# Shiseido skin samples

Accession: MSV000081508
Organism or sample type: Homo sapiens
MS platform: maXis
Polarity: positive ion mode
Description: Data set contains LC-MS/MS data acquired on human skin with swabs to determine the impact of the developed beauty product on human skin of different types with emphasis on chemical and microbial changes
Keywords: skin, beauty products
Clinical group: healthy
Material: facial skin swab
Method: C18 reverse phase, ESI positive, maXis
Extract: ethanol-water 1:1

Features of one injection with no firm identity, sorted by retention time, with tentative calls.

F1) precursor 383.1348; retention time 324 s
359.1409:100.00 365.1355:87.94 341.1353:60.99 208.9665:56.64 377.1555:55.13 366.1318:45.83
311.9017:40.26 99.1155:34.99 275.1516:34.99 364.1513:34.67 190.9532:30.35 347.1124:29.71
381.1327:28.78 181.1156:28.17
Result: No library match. No formula scored well. Precursor loses 2 H2O to 347.1124. Low-mass fragments fit 99.1155 C7H15+.

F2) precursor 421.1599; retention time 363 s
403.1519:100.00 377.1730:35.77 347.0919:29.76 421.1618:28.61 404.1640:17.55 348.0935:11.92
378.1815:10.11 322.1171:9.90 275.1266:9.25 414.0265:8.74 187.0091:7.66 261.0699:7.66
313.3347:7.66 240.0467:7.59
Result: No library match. No formula scored well. Precursor loses H2O to 403.1519, CO2 to 377.1730.

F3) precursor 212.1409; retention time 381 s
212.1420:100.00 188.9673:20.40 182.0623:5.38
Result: Tentative composition C15H18N+. This scan alone may not settle the call.

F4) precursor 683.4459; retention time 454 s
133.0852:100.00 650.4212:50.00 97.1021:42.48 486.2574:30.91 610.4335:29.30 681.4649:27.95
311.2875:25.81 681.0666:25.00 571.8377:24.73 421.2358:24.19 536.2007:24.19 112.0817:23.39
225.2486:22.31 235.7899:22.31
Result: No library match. No formula scored well. Low-mass fragments fit 97.1021 C7H13+.

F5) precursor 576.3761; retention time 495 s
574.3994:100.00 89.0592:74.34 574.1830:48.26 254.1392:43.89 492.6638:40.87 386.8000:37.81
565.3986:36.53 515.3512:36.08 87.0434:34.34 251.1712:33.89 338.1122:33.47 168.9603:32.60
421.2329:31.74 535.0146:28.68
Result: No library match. No formula scored well. Low-mass fragments fit 89.0592 C4H9O2+, 87.0434 C4H7O2+. Often a marker: 89.0592 (polyethylene glycol unit); isomers are possible.
